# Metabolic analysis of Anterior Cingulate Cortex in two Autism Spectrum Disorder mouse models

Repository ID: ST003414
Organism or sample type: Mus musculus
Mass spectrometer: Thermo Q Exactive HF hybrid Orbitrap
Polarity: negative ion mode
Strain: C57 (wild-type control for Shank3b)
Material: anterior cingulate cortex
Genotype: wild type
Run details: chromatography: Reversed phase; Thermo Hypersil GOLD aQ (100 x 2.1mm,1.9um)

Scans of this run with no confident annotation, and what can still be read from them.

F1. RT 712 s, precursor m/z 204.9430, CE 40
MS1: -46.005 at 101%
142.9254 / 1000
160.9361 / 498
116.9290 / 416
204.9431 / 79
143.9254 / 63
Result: Likely inorganic or metal-containing ion.

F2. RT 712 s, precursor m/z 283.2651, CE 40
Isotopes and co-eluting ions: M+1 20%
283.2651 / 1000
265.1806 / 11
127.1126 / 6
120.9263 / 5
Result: Ion C18H35O2-, likely [M-H]- of C18H36O2; structure open.

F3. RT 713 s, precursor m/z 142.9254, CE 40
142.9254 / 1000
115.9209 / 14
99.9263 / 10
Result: Best ion formula, uncertain: C3BrN2-.

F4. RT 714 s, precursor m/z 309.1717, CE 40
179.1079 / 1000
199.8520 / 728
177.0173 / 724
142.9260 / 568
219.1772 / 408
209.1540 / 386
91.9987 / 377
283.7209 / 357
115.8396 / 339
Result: Best ion formula, uncertain: C17H25O5-. Some main peaks are unassigned, so the spectrum may be mixed. The spectrum may be mixed.

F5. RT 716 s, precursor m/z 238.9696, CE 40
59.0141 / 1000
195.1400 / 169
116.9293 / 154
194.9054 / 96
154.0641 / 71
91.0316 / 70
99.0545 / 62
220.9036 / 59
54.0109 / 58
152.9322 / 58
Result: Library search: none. Ranked ion formulas (unconfirmed): C6H7O6S2- 0.48. The spectrum may be mixed.

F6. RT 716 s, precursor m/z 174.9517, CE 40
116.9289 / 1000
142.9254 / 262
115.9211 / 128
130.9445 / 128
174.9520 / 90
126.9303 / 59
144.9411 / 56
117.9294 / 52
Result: Likely inorganic or metal-containing ion.

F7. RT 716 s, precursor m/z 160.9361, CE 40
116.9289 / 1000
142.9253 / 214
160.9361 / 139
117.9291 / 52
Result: Likely inorganic or metal-containing ion.

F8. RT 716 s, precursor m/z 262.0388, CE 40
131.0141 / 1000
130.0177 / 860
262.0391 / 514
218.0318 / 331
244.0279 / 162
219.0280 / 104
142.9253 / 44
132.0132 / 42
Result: Likely metal adduct ion.

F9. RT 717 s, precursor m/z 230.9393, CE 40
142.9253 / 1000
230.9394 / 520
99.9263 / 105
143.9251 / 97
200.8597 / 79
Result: Likely inorganic or metal-containing ion.

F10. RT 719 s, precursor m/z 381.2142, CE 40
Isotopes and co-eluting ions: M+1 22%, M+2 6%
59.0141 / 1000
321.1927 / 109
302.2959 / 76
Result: Best ion formula, uncertain: C17H33O9-. This scan alone may not settle the call.
Peak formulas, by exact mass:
  321.1927 C15H29O7-
  59.0141 C2H3O2-

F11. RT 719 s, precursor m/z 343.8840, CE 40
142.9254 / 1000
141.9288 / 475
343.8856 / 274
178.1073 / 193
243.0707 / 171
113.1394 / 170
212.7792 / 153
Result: Likely inorganic or metal-containing ion.

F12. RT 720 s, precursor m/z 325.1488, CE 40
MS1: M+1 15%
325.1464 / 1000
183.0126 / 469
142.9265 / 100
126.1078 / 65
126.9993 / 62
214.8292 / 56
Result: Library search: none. Ranked ion formulas (unconfirmed): C17H25O4S- 0.11.

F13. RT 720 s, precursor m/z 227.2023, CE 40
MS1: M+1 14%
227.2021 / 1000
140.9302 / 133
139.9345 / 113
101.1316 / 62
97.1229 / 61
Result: The ion is C14H27O2-.

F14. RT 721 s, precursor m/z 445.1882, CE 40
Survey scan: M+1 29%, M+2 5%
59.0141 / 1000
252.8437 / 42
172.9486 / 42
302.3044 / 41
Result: Ion C24H29O8-, likely [M-H]- of C24H30O8; structure open.
Peak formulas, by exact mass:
  59.0141 C2H3O2-

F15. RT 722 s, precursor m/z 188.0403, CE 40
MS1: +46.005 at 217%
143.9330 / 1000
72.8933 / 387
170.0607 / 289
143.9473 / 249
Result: Likely inorganic or metal-containing ion.
